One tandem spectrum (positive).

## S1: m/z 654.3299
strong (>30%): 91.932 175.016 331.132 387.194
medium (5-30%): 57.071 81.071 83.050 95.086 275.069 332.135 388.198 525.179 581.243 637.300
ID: Low-mass fragments fit 95.086 C7H11+, 81.071 C6H9+, 57.071 C4H9+. No formula scored well. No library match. tR 12.4 min.

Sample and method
Source: Homo sapiens
Instrument: Q-Exactive
Preparation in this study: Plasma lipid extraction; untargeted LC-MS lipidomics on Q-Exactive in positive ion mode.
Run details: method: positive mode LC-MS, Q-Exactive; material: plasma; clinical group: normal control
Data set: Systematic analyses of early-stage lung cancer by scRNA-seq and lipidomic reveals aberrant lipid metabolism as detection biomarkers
